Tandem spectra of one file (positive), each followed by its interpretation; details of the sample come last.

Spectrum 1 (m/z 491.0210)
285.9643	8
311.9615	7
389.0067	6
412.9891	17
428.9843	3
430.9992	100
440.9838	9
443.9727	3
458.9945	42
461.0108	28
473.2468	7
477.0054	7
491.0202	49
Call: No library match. No formula scored well. Mass differences fit CH2O to 461.0108, CH4O to 458.9945, C2H4O2 to 430.9992. Retention 7.7 min.

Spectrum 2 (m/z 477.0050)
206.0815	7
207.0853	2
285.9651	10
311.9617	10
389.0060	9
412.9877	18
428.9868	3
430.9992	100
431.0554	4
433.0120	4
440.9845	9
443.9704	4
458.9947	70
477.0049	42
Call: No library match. Tentative formulas, best first: C19H13N2O9S2+ (score 0.10, explains 78%). Mass differences fit H2O to 458.9947, CH2O2 to 430.9992, CH2O2 + H2O to 412.9877. Retention 6.1 min.

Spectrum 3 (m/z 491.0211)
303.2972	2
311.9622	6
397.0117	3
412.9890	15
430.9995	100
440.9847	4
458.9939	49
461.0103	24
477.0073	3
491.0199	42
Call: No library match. Tentative formulas, best first: C20H15N2O9S2+ (score 0.13, explains 86%). Mass differences fit CH2O to 461.0103, CH4O to 458.9939, C2H4O2 to 430.9995. Retention 7.1 min.

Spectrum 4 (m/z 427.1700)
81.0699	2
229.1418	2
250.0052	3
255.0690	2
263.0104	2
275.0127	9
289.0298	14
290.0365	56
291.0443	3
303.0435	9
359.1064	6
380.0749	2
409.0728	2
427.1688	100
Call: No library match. No formula scored well. Mass differences fit C5H8 to 359.1064. Retention 6.2 min.

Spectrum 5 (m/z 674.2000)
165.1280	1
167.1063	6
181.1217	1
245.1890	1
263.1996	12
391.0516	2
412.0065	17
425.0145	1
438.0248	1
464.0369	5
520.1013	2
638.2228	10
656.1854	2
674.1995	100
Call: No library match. No formula scored well. Mass differences fit HCl to 638.2228. Retention 6.3 min.

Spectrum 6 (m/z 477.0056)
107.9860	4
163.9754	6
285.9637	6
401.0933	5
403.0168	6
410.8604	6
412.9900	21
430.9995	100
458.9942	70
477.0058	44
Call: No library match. No formula scored well. Mass differences fit H2O to 458.9942, CH2O2 to 430.9995, CH2O2 + H2O to 412.9900. Retention 6.9 min.

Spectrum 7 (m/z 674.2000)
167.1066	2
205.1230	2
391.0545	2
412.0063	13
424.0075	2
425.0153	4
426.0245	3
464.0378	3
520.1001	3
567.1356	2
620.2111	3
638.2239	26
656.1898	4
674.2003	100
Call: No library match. No formula scored well. Mass differences fit H2O to 656.1898, HCl to 638.2239. Small ions: 167.1066 C10H15O2+. Retention 6.8 min.

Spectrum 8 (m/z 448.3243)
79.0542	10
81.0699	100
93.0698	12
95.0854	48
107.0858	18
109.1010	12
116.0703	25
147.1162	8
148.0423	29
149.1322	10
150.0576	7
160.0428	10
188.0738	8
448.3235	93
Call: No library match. Tentative formulas, best first: C27H46NO2S+ (score 0.27, explains 90%). Small ions: 149.1322 C11H17+, 147.1162 C11H15+, 116.0703 C5H10NO2+, 109.1010 C8H13+, 107.0858 C8H11+, 95.0854 C7H11+, 93.0698 C7H9+, 81.0699 C6H9+, 79.0542 C6H7+. Retention 6.2 min.

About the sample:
Organism or sample type: Pseudomonas
MS platform: Q Exactive
Study design: Bioactivity-guided fractionation of a crude Pseudomonas extract. The extract was separated by solid-phase extraction steps and numbered fractions, which were analysed by LC-MS/MS.
This injection: fraction: 16
Data set: Fractions Pseudomonas
